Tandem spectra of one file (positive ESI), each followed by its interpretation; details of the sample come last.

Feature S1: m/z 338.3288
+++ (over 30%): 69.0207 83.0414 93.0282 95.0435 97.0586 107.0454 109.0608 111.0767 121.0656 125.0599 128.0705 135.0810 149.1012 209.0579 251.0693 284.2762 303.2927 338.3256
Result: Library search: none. Formula: undetermined. By mass alone: 135.0810 C9H11O+, 128.0705 C6H10NO2+, 125.0599 C7H9O2+. RT = 271 s

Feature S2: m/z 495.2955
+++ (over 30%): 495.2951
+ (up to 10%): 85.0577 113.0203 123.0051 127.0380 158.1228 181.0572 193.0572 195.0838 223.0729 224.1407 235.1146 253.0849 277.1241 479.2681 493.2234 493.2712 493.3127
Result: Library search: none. Formula: undetermined. RT = 266 s

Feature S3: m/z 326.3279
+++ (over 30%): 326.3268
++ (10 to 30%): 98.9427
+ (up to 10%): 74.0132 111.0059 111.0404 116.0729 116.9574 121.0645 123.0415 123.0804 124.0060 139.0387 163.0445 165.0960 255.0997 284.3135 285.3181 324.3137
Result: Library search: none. Formula: undetermined. By mass alone: 123.0804 C8H11O+, 121.0645 C8H9O+. RT = 283 s

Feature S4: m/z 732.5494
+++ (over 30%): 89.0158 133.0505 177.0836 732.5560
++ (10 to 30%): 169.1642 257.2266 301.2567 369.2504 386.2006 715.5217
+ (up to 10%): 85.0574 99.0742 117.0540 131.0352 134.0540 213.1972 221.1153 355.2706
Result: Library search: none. Formula: undetermined. Mass differences fit NH3 to 715.5217. By mass alone: 133.0505 C6H5N4+. RT = 221 s

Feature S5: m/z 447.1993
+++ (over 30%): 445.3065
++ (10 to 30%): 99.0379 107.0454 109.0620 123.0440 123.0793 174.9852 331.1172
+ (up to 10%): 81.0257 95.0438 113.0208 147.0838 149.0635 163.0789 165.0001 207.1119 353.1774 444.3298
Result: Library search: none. Formula: undetermined. RT = 199 s

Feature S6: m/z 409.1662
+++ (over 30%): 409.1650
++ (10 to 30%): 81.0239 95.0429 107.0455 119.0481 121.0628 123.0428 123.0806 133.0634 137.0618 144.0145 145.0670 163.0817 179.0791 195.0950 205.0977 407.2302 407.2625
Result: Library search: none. Formula: undetermined. By mass alone: 123.0806 C8H11O+. RT = 193 s

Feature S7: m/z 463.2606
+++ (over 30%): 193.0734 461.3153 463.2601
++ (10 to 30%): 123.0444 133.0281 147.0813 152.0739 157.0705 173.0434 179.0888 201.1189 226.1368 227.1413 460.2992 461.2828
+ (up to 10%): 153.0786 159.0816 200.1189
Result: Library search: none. Formula: undetermined. RT = 212 s

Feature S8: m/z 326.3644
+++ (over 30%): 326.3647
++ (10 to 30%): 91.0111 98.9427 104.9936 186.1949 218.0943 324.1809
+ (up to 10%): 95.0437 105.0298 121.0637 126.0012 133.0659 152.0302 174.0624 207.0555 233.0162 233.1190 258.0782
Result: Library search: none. Formula: undetermined. RT = 205 s

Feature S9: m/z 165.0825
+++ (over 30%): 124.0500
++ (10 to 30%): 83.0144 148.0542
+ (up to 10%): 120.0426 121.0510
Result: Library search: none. Formula: undetermined. RT = 518 s

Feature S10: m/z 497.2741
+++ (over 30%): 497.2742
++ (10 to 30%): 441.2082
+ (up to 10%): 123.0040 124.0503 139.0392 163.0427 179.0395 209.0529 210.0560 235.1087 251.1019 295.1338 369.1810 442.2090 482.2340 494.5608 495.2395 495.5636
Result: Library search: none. Formula: undetermined. By mass alone: 139.0392 C7H7O3+, 124.0503 C5H6N3O+. RT = 340 s

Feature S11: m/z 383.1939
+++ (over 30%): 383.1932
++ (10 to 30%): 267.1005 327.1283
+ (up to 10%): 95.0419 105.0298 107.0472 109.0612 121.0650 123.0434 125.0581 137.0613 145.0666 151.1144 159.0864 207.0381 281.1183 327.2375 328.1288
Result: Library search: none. Formula: undetermined. By mass alone: 121.0650 C8H9O+. RT = 215 s

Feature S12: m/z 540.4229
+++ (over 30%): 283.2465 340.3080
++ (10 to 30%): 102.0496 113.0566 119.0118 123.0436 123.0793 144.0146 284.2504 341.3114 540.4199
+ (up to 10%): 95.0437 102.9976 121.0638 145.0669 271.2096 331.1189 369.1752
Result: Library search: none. Formula: undetermined. RT = 208 s

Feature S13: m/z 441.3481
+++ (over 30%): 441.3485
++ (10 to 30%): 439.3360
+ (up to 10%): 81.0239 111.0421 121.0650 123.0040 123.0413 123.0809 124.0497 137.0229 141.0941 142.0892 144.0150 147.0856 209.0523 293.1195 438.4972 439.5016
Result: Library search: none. Formula: undetermined. By mass alone: 137.0229 C7H5O3+, 123.0809 C8H11O+, 121.0650 C8H9O+. RT = 258 s

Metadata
Organism: Pseudo-nitzschia multistriata
Acquired on: impact HD
Preparation in this study: Cells dried and extracted with methanol; supernatants extracted by C18 solid phase extraction and eluted with methanol. UPLC Kinetex C18 column, Bruker Maxis Impact Q-TOF, ESI positive mode.
This injection: extract: methanol; C18 solid phase extraction; material: culture supernatant (exometabolome)
Project: Pseudo-nitzschia multistriata
Accession: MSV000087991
